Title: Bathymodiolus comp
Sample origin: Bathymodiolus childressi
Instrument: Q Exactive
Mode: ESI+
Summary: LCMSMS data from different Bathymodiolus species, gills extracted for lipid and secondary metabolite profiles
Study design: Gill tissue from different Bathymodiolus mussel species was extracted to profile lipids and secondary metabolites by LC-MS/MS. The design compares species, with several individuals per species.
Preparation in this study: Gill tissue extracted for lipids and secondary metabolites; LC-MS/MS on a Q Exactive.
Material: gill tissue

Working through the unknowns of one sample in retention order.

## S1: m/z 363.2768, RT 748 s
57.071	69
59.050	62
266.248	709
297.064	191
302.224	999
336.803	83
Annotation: Low-mass fragments fit 59.050 C3H7O+, 57.071 C4H9+. No confident formula. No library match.

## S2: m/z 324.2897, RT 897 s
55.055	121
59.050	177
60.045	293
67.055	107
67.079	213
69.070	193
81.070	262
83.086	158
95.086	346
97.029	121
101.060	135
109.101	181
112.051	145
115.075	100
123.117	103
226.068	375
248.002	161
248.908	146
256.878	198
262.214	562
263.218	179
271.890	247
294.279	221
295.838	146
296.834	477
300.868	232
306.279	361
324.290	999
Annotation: Best ion formula, uncertain: C20H38NO2+.

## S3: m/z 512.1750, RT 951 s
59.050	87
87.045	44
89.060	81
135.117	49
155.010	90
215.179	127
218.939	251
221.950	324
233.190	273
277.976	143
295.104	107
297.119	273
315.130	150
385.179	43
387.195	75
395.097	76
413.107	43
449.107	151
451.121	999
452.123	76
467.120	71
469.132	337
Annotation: Low-mass fragments fit 89.060 C4H9O2+, 59.050 C3H7O+. No confident formula. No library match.

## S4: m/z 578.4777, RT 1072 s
60.045	41 [C2H6NO+]
61.964	27
91.058	63
95.086	32 [C7H11+]
104.107	234 [C5H14NO+]
163.148	35 [C12H19+]
176.129	28 [C8H18NO3+]
191.179	28
233.228	30 [C17H29+]
263.825	30
274.874	40
301.142	48
312.327	29 [C20H42NO+]
314.248	29
485.123	34
542.457	272 [C35H60NO3+]
560.468	306 [C35H62NO4+]
578.478	999 [precursor]
Annotation: Likely formula C35H63NO5 ([M+H]+, ion C35H64NO5+).

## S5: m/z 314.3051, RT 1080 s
74.061	999 [C3H8NO+]
256.879	244
268.264	92 [C17H34NO+]
282.858	70
300.869	249
314.303	140 [precursor]
Annotation: Likely formula C19H39NO2 ([M+H]+, ion C19H40NO2+).

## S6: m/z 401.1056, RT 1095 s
57.070	130 [C4H9+]
59.050	73 [C3H7O+]
69.070	144 [C5H9+]
71.086	68 [C5H11+]
81.070	58 [C6H9+]
97.102	43 [C7H13+]
104.107	164 [C5H14NO+]
111.117	70 [C8H15+]
127.033	844 [C5H7N2S+]
128.040	42
156.059	64 [C6H10N3S+]
168.077	999 [C7H10N3O2+]
170.092	140 [C7H12N3O2+]
181.086	44 [C10H13O3+]
201.056	260
202.065	435 [C7H12N3O2S+]
219.172	91
234.036	299 [C7H12N3O2S2+]
277.151	133
283.263	443
295.159	54
301.126	168
319.160	51
321.176	390
339.186	339
357.140	302
401.103	588 [precursor]
Annotation: Likely formula C14H20N6O4S2 ([M+H]+, ion C14H21N6O4S2+).
Possible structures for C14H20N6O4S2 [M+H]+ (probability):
ovothiol A disulfide, Cn1cnc(SSc2ncn(C)c2CC(N)C(=O)O)c1CC(N)C(=O)O 26%
Cn1cnc(CC(N)C(=O)O)c1SSc1c(CC(N)C(=O)O)ncn1C 15%
other 59%

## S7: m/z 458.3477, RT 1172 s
56.015	82
57.071	144 [C4H9+]
59.050	176 [C3H7O+]
69.071	90 [C5H9+]
71.086	678 [C5H11+]
81.071	90 [C6H9+]
85.102	298 [C6H13+]
87.044	120 [C4H7O2+]
89.060	999
121.065	338 [C8H9O+]
129.052	342
133.086	617
165.091	420 [C10H13O2+]
165.210	78
209.118	91 [C12H17O3+]
221.950	104
247.205	103
288.343	109
315.181	105 [C16H27O6+]
359.166	122
364.780	121
418.778	98
458.351	155 [precursor]
Annotation: Tentatively CCCCCCCCCc1ccc(OCCOCCOCCOCCOCCO)cc1 or a related isomer (C25H44O6, [M+NH4]+).
Possible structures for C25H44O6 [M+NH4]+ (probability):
CCCCCCCCCc1ccc(OCCOCCOCCOCCOCCO)cc1 17%
CCCCCCC(C)(C)c1ccc(OCCOCCOCCOCCOCCO)cc1 13%
other 70%

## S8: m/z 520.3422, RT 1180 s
91.058	56
104.107	59 [C5H14NO+]
167.056	46
184.073	999 [C5H15NO4P+]
299.060	110
300.063	91
Annotation: Likely formula C26H50NO7P ([M+H]+, ion C26H51NO7P+). Likely class: Glycerophospholipids.

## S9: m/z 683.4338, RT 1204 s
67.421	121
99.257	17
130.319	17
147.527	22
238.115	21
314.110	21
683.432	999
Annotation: Ion formula C35H64NaO11+; adduct and structure open. This ion alone may not settle the call.

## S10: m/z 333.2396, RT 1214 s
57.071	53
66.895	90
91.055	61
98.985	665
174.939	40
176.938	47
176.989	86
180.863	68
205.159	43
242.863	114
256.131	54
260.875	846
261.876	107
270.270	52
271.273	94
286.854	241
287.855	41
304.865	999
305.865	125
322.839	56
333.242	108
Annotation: Low-mass fragments fit 91.055 C7H7+, 57.071 C4H9+. No confident formula. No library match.

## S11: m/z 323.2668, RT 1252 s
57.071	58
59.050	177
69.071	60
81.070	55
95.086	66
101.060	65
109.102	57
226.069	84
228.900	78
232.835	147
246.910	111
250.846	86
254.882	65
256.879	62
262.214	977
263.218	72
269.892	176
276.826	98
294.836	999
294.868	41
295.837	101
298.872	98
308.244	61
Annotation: Low-mass fragments fit 109.102 C8H13+, 101.060 C5H9O2+, 95.086 C7H11+, 81.070 C6H9+, 69.071 C5H9+, 57.071 C4H9+. No confident formula. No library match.

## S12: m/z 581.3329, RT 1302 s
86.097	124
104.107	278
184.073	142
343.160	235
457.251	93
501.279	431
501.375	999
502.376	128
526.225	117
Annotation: Low-mass fragments fit 104.107 C5H14NO+, 86.097 C5H12N+. Possible markers: 104.107 (choline). No confident formula. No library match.

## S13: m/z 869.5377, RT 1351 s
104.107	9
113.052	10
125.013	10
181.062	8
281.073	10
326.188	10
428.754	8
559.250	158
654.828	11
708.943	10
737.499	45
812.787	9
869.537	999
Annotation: Losses from the precursor: C5H8O4 to 737.499. Low-mass fragments fit 104.107 C5H14NO+. No confident formula. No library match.

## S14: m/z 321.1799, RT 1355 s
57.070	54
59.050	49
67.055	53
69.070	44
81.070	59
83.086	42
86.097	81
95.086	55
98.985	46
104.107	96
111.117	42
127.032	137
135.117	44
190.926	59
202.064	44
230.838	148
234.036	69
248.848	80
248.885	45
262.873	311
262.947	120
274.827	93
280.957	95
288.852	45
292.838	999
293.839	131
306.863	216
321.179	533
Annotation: Low-mass fragments fit 104.107 C5H14NO+, 95.086 C7H11+, 86.097 C5H12N+, 81.070 C6H9+, 67.055 C5H7+, 57.070 C4H9+. No confident formula. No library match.

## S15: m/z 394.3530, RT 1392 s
55.055	84 [C4H7+]
57.071	150 [C4H9+]
59.050	412 [C3H7O+]
69.071	999 [C5H9+]
71.086	116 [C5H11+]
81.070	93 [C6H9+]
83.086	91 [C6H11+]
84.960	44
87.044	130 [C4H7O2+]
89.060	377
97.102	48 [C7H13+]
101.060	48 [C5H9O2+]
109.102	156 [C8H13+]
111.117	844 [C8H15+]
133.086	185
186.994	41
195.122	171 [C8H19O5+]
256.878	114
257.037	124
261.082	217
272.873	47
276.871	44
300.869	111
302.867	203
304.864	89
321.141	88
340.798	315
366.777	81
Annotation: Likely formula C21H44O5 ([M+NH4]+, ion C21H48NO5+).

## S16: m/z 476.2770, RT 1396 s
57.071	199 [C4H9+]
59.050	183 [C3H7O+]
62.061	281 [C2H8NO+]
67.055	159 [C5H7+]
81.070	508 [C6H9+]
83.086	236 [C6H11+]
85.029	156 [C4H5O2+]
89.060	541 [C4H9O2+]
90.977	167
93.070	237 [C7H9+]
95.086	273 [C7H11+]
109.102	251 [C8H13+]
121.102	187 [C9H13+]
133.087	166 [C6H13O3+]
135.117	166 [C10H15+]
243.211	142 [C18H27+]
304.264	234 [C20H34NO+]
312.261	142
313.273	192
319.126	156
335.257	999
342.799	166
353.129	148
364.781	200
429.283	208
432.219	225
433.231	188
458.343	146
Annotation: Best ion formula, uncertain: C23H43NO7P+. Likely class: Glycerophospholipids.

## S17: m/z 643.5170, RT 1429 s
59.050	77 [C3H7O+]
85.102	55 [C6H13+]
86.097	41 [C5H12N+]
89.060	225
95.086	49 [C7H11+]
101.060	52 [C5H9O2+]
104.107	163 [C5H14NO+]
109.101	42 [C8H13+]
133.086	62
262.253	577 [C18H32N+]
280.264	234 [C18H34NO+]
500.483	999 [C34H62NO+]
501.486	173
518.493	223 [C34H64NO2+]
Annotation: Tentatively CCCCCCCCCC=CCCC=CC(O)C(COP(=O)(O)CCN)NC(=O)CCCCCCCCCCCCCCC or a related isomer (C36H71N2O5P, [M+H]+). Likely class: Sphingolipids.
Possible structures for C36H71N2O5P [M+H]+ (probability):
CCCCCCCCCC=CCCC=CC(O)C(COP(=O)(O)CCN)NC(=O)CCCCCCCCCCCCCCC 36%
other 64%

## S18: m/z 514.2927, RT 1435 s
57.071	146 [C4H9+]
59.050	900 [C3H7O+]
62.061	576 [C2H8NO+]
67.055	171 [C5H7+]
71.086	125 [C5H11+]
79.055	135 [C6H7+]
81.070	328 [C6H9+]
89.060	348
93.070	292 [C7H9+]
95.086	282 [C7H11+]
101.060	144 [C5H9O2+]
104.107	999 [C5H14NO+]
105.070	121 [C8H9+]
107.086	121 [C8H11+]
117.070	131 [C9H9+]
117.091	131 [C6H13O2+]
119.086	154 [C9H11+]
121.101	289 [C9H13+]
133.086	122
133.101	154 [C10H13+]
218.939	176
221.950	765
277.976	393
373.273	512
451.122	152
453.135	331
469.130	173
471.148	347
Annotation: Best ion formula, uncertain: C26H45NO7P+.

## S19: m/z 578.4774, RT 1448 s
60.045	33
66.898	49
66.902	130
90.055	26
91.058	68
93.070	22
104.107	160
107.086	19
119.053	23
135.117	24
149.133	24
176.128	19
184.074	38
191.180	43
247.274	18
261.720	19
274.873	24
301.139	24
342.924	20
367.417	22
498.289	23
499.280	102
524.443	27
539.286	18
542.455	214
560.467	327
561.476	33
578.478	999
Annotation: Likely formula C35H63NO5 ([M+H]+, ion C35H64NO5+).
